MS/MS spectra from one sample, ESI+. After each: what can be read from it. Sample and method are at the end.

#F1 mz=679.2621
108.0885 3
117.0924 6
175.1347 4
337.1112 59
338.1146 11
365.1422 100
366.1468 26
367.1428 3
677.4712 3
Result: Formula candidates: C33H43O15+, score 0.39. RT 539 s.

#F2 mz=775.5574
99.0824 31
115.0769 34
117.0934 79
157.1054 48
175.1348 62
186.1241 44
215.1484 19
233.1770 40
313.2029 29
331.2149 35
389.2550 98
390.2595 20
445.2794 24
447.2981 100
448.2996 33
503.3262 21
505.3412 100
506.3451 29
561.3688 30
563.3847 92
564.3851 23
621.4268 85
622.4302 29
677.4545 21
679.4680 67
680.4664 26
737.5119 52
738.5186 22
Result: Low-mass fragments fit 99.0824 C6H11O+. RT 576 s.

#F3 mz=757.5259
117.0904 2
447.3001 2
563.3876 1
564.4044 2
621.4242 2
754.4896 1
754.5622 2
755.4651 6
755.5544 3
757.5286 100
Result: Ion formula probably C42H75N2NaO6P+. Another ion of the same compound would help confirm this. RT 560 s.

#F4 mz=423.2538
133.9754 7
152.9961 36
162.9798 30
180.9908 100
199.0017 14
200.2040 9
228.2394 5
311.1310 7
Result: [M+H]+ of C20H39O7P; best candidate, uncertain: dibutyl 2-dibutoxyphosphorylbutanedioate, CCCCOC(=O)CC(C(=O)OCCCC)P(=O)(OCCCC)OCCCC. A better scan would help confirm this. (p = 0.58). RT 650 s.
Annotated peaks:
- 180.9908: C4H6O6P+
- 162.9798: C4H4O5P+
- 152.9961: C3H6O5P+
Ranked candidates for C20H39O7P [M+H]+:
- dibutyl 2-dibutoxyphosphorylbutanedioate, CCCCOC(=O)CC(C(=O)OCCCC)P(=O)(OCCCC)OCCCC 0.58
- something else 0.42

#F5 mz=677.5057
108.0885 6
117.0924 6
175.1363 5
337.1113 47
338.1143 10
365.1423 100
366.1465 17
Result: Ion formula probably C37H70N2NaO7+. A better scan would help confirm this. RT 542 s.

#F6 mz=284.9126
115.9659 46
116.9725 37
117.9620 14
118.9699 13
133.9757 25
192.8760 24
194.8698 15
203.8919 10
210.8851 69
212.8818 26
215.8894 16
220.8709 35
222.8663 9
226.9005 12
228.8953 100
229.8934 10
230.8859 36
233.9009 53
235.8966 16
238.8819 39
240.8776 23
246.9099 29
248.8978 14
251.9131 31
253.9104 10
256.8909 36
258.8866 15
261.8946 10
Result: Reads as inorganic or metal-containing ion. (p = 0.80). RT 653 s.

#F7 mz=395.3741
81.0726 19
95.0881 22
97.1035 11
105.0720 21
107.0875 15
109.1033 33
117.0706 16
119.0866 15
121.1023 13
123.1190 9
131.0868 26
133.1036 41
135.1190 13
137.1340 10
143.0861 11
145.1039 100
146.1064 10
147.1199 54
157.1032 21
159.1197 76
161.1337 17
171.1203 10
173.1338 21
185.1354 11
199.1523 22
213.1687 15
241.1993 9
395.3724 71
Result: Low-mass fragments fit 137.1340 C10H17+, 121.1023 C9H13+, 109.1033 C8H13+, 107.0875 C8H11+. RT 554 s.

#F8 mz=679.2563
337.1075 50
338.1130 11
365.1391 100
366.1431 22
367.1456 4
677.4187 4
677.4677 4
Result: Formula candidates: C33H43O15+, score 0.22. RT 617 s.

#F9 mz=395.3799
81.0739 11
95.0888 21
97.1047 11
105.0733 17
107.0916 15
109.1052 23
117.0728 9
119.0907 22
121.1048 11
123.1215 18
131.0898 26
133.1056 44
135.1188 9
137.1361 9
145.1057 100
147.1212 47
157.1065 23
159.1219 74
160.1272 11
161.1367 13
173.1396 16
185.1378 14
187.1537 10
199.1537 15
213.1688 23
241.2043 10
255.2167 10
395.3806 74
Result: Low-mass fragments fit 135.1188 C10H15+. RT 466 s.

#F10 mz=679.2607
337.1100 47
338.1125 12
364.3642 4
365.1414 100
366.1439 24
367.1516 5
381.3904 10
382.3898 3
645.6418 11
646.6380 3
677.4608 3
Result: Formula candidates: C33H43O15+, score 0.35. RT 551 s.

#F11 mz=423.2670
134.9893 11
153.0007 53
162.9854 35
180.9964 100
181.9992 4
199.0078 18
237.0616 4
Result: Formula candidates: C23H39N2O3S+, score 0.14. RT 451 s.

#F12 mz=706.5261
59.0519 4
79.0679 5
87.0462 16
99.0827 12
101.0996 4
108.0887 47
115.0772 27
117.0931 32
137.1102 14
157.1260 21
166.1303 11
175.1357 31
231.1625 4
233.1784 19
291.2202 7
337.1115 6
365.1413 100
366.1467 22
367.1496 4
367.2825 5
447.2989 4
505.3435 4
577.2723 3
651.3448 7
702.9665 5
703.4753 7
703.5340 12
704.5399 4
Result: Low-mass fragments fit 117.0931 C6H13O2+, 115.0772 C6H11O2+. RT 553 s.

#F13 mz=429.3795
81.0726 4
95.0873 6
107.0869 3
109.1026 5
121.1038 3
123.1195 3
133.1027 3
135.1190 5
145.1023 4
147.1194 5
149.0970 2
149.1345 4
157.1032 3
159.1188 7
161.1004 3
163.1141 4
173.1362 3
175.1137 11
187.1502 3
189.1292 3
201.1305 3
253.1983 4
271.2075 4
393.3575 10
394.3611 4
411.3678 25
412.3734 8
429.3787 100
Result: [M+H]+ of C29H48O2; a weak lead is CCC(CCC(C)C1CCC2C3C(=O)C=C4CC(O)CCC4(C)C3CCC12C)C(C)C or something close to it. Likely class: Steroids and steroid derivatives. (p = 0.51). RT 563 s.
Annotated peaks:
- 429.3787: precursor
- 411.3678: C29H47O+
- 271.2075: C19H27O+
- 189.1292: C13H17O+
- 187.1502: C14H19+
- 175.1137: C12H15O+
- 159.1188: C12H15+
- 157.1032: C12H13+
- 149.1345: C11H17+
- 149.0970: C10H13O+
- 145.1023: C11H13+
- 135.1190: C10H15+
- 133.1027: C10H13+
- 109.1026: C8H13+
- 107.0869: C8H11+
- 95.0873: C7H11+
Ranked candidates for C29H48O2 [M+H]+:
- CCC(CCC(C)C1CCC2C3C(=O)C=C4CC(O)CCC4(C)C3CCC12C)C(C)C 0.35
- CCC(CCC(C)C1CCC2C3C(C=O)=C4CC(O)CCC4(C)C3CCC12C)C(C)C 0.07
- Stigmastane-3,6-dione, CCC(CCC(C)C1CCC2C3CC(=O)C4CC(=O)CCC4(C)C3CCC12C)C(C)C 0.05
- something else 0.53

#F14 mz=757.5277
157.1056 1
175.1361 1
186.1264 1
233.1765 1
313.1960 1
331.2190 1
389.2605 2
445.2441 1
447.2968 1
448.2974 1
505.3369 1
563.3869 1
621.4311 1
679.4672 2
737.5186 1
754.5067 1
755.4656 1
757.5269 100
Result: Ion formula probably C42H75N2NaO6P+. Another ion of the same compound would help confirm this. (p = 0.87). RT 563 s.

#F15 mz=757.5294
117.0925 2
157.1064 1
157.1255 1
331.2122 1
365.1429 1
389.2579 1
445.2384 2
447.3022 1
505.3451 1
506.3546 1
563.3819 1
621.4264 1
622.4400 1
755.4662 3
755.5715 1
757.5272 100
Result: Ion formula probably C42H75N2NaO6P+. Another ion of the same compound would help confirm this. RT 561 s.

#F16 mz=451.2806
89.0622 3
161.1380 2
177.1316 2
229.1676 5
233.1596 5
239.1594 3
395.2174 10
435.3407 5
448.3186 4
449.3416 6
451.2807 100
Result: Ion formula probably C27H40NaO4+. Another ion of the same compound would help confirm this. RT 471 s.

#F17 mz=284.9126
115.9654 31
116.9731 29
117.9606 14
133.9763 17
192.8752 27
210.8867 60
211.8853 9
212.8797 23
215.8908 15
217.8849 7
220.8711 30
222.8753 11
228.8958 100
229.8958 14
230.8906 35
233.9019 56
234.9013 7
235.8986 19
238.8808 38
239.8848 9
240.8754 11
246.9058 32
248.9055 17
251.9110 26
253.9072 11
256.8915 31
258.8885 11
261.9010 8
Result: Reads as inorganic or metal-containing ion. (p = 0.80). RT 622 s.

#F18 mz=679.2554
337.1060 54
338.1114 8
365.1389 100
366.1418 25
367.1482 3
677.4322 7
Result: Formula candidates: C40H39O10+, score 0.12. RT 612 s.

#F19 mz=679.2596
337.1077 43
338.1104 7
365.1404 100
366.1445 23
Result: Formula candidates: C33H43O15+, score 0.45; C31H44NaO15+, score 0.15. RT 581 s.

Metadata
Organism or sample type: Homo sapiens
MS platform: maXis
Preparation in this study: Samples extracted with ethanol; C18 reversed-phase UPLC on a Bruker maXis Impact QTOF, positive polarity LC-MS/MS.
Material: skin swab
Clinical group: healthy late preterm infant
Method: C18 RP-UPLC maXis Impact positive mode
